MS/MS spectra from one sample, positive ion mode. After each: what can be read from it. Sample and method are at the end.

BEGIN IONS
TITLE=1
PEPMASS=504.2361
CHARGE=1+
70.0655 57 C4H8N+
72.0811 25 C4H10N+
86.0965 78 C5H12N+
120.0807 30 C8H10N+
130.0650 47 C9H8N+
159.0918 100 C10H11N2+
169.0759 24 C11H9N2+
273.1342 58 C14H17N4O2+
274.1182 43 C14H16N3O3+
302.1130 29
END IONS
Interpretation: Best ion formula, uncertain: C26H30N7O4+. Eluted at 2.8 min.
Structure candidates for C26H29N7O4 [M+H]+, most likely first: 0.20 NC(=O)CC(NC(=O)C(N)Cc1c[nH]c2ccccc12)C(=O)NC(Cc1c[nH]c2ccccc12)C(N)=O; 0.09 NC(=O)CC(N)C(=O)NC(Cc1c[nH]c2ccccc12)C(=O)NC(Cc1c[nH]c2ccccc12)C(N)=O (in silico); 0.71 something else

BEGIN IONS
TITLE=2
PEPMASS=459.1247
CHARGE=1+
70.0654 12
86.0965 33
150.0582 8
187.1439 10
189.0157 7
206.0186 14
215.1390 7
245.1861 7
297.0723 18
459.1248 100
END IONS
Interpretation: Losses from the precursor: C6H10O5 to 297.0723. By mass alone: 86.0965 C5H12N+, 70.0654 C4H8N+. Possible markers: 86.0965 (leucine or isoleucine immonium), 70.0654 (proline immonium). Eluted at 2.9 min.

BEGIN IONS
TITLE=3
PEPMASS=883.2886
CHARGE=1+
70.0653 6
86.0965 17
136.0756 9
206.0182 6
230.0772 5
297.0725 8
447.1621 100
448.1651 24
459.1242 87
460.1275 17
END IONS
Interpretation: By mass alone: 86.0965 C5H12N+, 70.0653 C4H8N+. Possible markers: 86.0965 (leucine or isoleucine immonium). Eluted at 2.9 min.

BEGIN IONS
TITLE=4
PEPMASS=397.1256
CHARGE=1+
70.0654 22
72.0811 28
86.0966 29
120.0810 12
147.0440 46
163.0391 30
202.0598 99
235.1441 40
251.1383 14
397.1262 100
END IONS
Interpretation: By mass alone: 120.0810 C8H10N+, 86.0966 C5H12N+, 72.0811 C4H10N+, 70.0654 C4H8N+. Possible markers: 86.0966 (leucine or isoleucine immonium), 70.0654 (proline immonium). Eluted at 2.9 min.

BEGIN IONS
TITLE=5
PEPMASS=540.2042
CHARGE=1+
70.0654 100
71.0495 40 C4H7O+
85.0285 68 C4H5O2+
86.0965 67
97.0284 55 C5H5O2+
105.0335 68 C7H5O+
136.0756 39
137.0597 54 C8H9O2+
145.0495 51 C6H9O4+
229.1547 41
END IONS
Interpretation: Best ion formula, uncertain: C25H34NO12+. This scan alone may not settle the call. Eluted at 2.9 min.

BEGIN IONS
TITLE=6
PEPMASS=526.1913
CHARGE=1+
69.0338 7 C4H5O+
97.0284 19 C5H5O2+
105.0335 100 C7H5O+
106.0368 7
123.0440 7 C7H7O2+
127.0389 12 C6H7O3+
145.0495 9 C6H9O4+
249.0754 12 C13H13O5+
267.0859 57 C13H15O6+
268.0893 8
END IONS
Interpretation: [M+NH4]+ of C24H28O12; a weak lead is O=C(OCC1OC(Oc2ccc(O)cc2)C(OC2OCC(O)(CO)C2O)C(O)C1O)c1ccccc1 or something close to it. Eluted at 2.9 min.
Structure candidates for C24H28O12 [M+NH4]+, most likely first: 0.52 O=C(OCC1OC(Oc2ccc(O)cc2)C(OC2OCC(O)(CO)C2O)C(O)C1O)c1ccccc1; 0.03 O=C(OCC1(O)COC(OC2C(Oc3ccc(O)cc3)OC(CO)C(O)C2O)C1O)c1ccccc1; 0.45 something else

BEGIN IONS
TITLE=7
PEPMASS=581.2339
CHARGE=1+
70.0655 60 C4H8N+
72.0811 25 C4H10N+
86.0965 52 C5H12N+
110.0713 15
120.0809 24 C8H10N+
137.0597 17 C8H9O2+
140.0683 27
159.0417 52
215.1387 25 C10H19N2O3+
581.2365 100 C27H37N2O12+ (precursor)
END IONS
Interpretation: Best ion formula, uncertain: C27H37N2O12+. Another ion of the same compound would help confirm this. Eluted at 3.0 min.

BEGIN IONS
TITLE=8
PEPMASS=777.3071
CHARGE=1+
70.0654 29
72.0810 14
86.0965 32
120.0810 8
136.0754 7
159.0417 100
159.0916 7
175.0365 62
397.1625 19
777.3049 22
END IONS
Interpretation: By mass alone: 159.0916 C10H11N2+, 120.0810 C8H10N+, 86.0965 C5H12N+, 72.0810 C4H10N+, 70.0654 C4H8N+. Possible markers: 86.0965 (leucine or isoleucine immonium), 70.0654 (proline immonium). Eluted at 3.0 min.

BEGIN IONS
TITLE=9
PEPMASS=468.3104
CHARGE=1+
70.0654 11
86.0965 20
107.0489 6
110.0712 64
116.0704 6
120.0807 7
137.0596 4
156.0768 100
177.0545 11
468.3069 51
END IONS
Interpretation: By mass alone: 120.0807 C8H10N+, 116.0704 C5H10NO2+, 86.0965 C5H12N+, 70.0654 C4H8N+. Possible markers: 86.0965 (leucine or isoleucine immonium). Eluted at 3.1 min.

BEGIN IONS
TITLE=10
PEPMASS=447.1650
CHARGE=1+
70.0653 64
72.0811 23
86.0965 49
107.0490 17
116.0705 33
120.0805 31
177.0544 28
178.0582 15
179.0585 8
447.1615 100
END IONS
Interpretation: By mass alone: 120.0805 C8H10N+, 116.0705 C5H10NO2+, 86.0965 C5H12N+, 72.0811 C4H10N+, 70.0653 C4H8N+. Possible markers: 120.0805 (phenylalanine immonium), 86.0965 (leucine or isoleucine immonium), 70.0653 (proline immonium). Tentative formulas, best first: C24H23N4O5+, score 0.10. Eluted at 3.1 min.

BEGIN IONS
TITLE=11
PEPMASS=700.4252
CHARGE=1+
70.0654 82 C4H8N+
85.0284 26 C4H5O2+
86.0965 100 C5H12N+
105.0331 24 C7H5O+
120.0807 62 C8H10N+
129.1022 37 C6H13N2O+
157.1334 56 C8H17N2O+
185.1284 30 C9H17N2O2+
242.1499 34 C11H20N3O3+
263.1376 31
END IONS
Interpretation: Best ion formula, uncertain: C32H58N7O10+. Eluted at 3.1 min.

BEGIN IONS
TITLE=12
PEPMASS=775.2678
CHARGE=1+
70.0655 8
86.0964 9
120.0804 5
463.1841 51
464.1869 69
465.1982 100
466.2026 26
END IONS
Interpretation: By mass alone: 86.0964 C5H12N+, 70.0655 C4H8N+. Eluted at 3.1 min.

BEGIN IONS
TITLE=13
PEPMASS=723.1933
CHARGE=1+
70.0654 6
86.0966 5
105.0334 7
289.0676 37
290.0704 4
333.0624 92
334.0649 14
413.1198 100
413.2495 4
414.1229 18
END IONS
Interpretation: By mass alone: 86.0966 C5H12N+, 70.0654 C4H8N+. Eluted at 3.1 min.

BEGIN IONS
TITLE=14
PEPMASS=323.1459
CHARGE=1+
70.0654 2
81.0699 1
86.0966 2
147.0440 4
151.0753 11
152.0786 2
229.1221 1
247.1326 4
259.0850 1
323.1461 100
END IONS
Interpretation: By mass alone: 86.0966 C5H12N+, 81.0699 C6H9+, 70.0654 C4H8N+. Possible markers: 86.0966 (leucine or isoleucine immonium), 70.0654 (proline immonium). Eluted at 3.1 min.

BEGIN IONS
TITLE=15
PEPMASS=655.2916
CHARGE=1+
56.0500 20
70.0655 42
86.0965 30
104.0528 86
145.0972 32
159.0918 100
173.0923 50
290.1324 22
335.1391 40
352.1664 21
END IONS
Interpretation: By mass alone: 86.0965 C5H12N+, 70.0655 C4H8N+, 56.0500 C3H6N+. Possible markers: 86.0965 (leucine or isoleucine immonium), 70.0655 (proline immonium). Eluted at 3.1 min.

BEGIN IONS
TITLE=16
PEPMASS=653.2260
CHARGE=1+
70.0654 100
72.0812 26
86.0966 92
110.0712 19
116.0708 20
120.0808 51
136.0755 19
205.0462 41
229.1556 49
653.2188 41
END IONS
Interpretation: By mass alone: 120.0808 C8H10N+, 116.0708 C5H10NO2+, 86.0966 C5H12N+, 72.0812 C4H10N+, 70.0654 C4H8N+. Possible markers: 120.0808 (phenylalanine immonium), 86.0966 (leucine or isoleucine immonium), 70.0654 (proline immonium). Eluted at 3.2 min.

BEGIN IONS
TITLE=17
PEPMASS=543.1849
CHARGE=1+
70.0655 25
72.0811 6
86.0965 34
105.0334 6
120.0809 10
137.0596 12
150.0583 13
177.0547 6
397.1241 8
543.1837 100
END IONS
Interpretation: By mass alone: 120.0809 C8H10N+, 86.0965 C5H12N+, 72.0811 C4H10N+, 70.0655 C4H8N+. Possible markers: 120.0809 (phenylalanine immonium), 86.0965 (leucine or isoleucine immonium), 70.0655 (proline immonium). Eluted at 3.2 min.

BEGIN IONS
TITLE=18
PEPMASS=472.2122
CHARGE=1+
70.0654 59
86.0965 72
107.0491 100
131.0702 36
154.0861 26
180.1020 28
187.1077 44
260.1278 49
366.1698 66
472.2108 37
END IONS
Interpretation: By mass alone: 86.0965 C5H12N+, 70.0654 C4H8N+. Possible markers: 86.0965 (leucine or isoleucine immonium), 70.0654 (proline immonium). Eluted at 3.2 min.

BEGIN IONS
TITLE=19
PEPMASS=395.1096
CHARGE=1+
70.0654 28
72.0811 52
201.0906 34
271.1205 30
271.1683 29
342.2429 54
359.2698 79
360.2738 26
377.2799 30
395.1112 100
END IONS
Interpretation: By mass alone: 72.0811 C4H10N+, 70.0654 C4H8N+. Possible markers: 70.0654 (proline immonium). Eluted at 3.2 min.

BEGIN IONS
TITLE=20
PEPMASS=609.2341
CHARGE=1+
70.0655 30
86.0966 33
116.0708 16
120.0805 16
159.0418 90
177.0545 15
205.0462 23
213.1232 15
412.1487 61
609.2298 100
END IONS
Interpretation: By mass alone: 120.0805 C8H10N+, 116.0708 C5H10NO2+, 86.0966 C5H12N+, 70.0655 C4H8N+. Possible markers: 120.0805 (phenylalanine immonium), 86.0966 (leucine or isoleucine immonium), 70.0655 (proline immonium). Eluted at 3.3 min.

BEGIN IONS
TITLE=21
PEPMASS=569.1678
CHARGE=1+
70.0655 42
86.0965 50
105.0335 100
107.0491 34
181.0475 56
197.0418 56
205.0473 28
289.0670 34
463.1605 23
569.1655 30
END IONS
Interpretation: By mass alone: 86.0965 C5H12N+, 70.0655 C4H8N+. Possible markers: 86.0965 (leucine or isoleucine immonium), 70.0655 (proline immonium). Eluted at 3.3 min.

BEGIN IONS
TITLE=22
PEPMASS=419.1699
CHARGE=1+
167.0703 65 C9H11O3+
173.0596 15 C11H9O2+
181.0494 19 C9H9O4+
191.0702 14 C11H11O3+
205.0859 23 C12H13O3+
217.0858 24 C13H13O3+
315.0852 47 C17H15O6+ (C5H12O2 lost)
330.1093 100 C18H18O6+•
331.1127 24
383.1486 13 C22H23O6+ (2 H2O lost)
END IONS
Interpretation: [M+H]+ of C22H26O8; best candidate, uncertain: syringaresinol, COc1cc(C2OCC3C(c4cc(OC)c(O)c(OC)c4)OCC23)cc(OC)c1O. Eluted at 3.3 min.
Structure candidates for C22H26O8 [M+H]+, most likely first: 0.65 syringaresinol, COc1cc(C2OCC3C(c4cc(OC)c(O)c(OC)c4)OCC23)cc(OC)c1O; 0.35 something else

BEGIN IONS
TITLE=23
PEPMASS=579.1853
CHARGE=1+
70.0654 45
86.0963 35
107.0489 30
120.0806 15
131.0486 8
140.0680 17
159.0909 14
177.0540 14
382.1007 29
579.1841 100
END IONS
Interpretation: By mass alone: 120.0806 C8H10N+, 86.0963 C5H12N+, 70.0654 C4H8N+. Possible markers: 120.0806 (phenylalanine immonium), 86.0963 (leucine or isoleucine immonium), 70.0654 (proline immonium). Eluted at 3.3 min.

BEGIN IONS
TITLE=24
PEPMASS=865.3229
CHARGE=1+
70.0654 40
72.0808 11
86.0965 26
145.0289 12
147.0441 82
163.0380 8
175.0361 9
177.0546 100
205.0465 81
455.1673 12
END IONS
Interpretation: By mass alone: 86.0965 C5H12N+, 72.0808 C4H10N+, 70.0654 C4H8N+. Possible markers: 86.0965 (leucine or isoleucine immonium), 70.0654 (proline immonium). Eluted at 3.3 min.

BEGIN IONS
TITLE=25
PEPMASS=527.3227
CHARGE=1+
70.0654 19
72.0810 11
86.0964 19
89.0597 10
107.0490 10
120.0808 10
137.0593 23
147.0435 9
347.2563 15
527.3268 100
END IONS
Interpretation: By mass alone: 120.0808 C8H10N+, 89.0597 C4H9O2+, 86.0964 C5H12N+, 72.0810 C4H10N+, 70.0654 C4H8N+. Possible markers: 120.0808 (phenylalanine immonium), 89.0597 (polyethylene glycol unit), 86.0964 (leucine or isoleucine immonium). Eluted at 3.4 min.

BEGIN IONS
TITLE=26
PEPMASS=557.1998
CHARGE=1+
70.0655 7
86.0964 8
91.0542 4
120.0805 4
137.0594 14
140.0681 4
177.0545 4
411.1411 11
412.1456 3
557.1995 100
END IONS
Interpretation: Losses from the precursor: C6H10O4 to 411.1411. By mass alone: 120.0805 C8H10N+, 91.0542 C7H7+, 86.0964 C5H12N+, 70.0655 C4H8N+. Possible markers: 120.0805 (phenylalanine immonium), 91.0542 (benzyl or tropylium), 86.0964 (leucine or isoleucine immonium). Eluted at 3.4 min.

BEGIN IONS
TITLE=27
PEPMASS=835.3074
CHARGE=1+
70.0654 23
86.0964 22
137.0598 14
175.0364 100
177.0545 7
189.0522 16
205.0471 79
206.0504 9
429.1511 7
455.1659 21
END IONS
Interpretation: By mass alone: 86.0964 C5H12N+, 70.0654 C4H8N+. Possible markers: 86.0964 (leucine or isoleucine immonium), 70.0654 (proline immonium). Eluted at 3.4 min.

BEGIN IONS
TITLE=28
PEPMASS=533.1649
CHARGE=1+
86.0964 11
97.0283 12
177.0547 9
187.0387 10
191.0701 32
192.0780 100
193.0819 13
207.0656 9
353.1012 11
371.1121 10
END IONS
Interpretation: Losses from the precursor: C6H12O6 to 353.1012. By mass alone: 86.0964 C5H12N+. Eluted at 3.4 min.

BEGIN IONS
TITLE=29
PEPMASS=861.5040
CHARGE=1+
70.0655 87 C4H8N+
72.0811 43 C4H10N+
86.0966 100 C5H12N+
120.0809 49 C8H10N+
173.0917 29 C7H13N2O3+
173.1286 93 C8H17N2O2+
201.1235 57 C9H17N2O3+
229.1548 84 C11H21N2O3+
254.1492 35 C12H20N3O3+
355.1961 29
END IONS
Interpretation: Ion C42H69N8O11+, likely [M+H]+ of C42H68N8O11; structure open. Class: Peptidomimetics. Eluted at 3.4 min.

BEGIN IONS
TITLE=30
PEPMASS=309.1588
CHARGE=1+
81.0700 4 C6H9+
93.0700 4
95.0855 4
107.0491 10 C7H7O+
144.0808 100 C10H10N+ (C9H11NO2 lost)
145.0843 10
147.0441 36 C9H7O2+ (C10H14N2 lost)
161.1072 7 C10H13N2+ (C9H8O2 lost)
291.1945 9
309.1631 7 C19H21N2O2+ (precursor)
END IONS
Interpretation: Ion C19H21N2O2+, likely [M+H]+ of C19H20N2O2; structure open. Eluted at 3.6 min.

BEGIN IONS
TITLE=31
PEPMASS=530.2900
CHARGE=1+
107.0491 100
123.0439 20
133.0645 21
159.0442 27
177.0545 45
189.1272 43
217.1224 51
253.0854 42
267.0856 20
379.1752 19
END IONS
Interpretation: Tentative formulas, best first: C33H40NO5+, score 0.33. Eluted at 3.6 min.

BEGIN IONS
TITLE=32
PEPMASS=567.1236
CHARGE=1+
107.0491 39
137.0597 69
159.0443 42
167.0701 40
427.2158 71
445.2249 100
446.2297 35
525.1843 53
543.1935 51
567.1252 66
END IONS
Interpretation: Unassigned. Eluted at 3.6 min.

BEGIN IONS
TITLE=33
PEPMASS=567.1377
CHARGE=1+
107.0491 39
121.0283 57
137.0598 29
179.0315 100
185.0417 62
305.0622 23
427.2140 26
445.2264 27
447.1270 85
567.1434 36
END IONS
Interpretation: Tentative formulas, best first: C23H27N4O11S+, score 0.12. Eluted at 3.7 min.

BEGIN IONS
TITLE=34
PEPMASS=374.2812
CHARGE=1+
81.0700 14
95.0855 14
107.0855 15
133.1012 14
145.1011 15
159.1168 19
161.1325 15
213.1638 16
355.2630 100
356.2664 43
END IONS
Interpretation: By mass alone: 161.1325 C12H17+, 159.1168 C12H15+, 145.1011 C11H13+, 133.1012 C10H13+, 107.0855 C8H11+, 95.0855 C7H11+, 81.0700 C6H9+. Eluted at 3.7 min.

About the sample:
Source: Mus musculus
Acquired on: Q Exactive
This injection: strain: C57BL/6N; material: feces; method: C18 UHPLC, Q Exactive, positive mode
Dataset: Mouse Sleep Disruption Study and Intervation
Tags: Sleep Disruption
MassIVE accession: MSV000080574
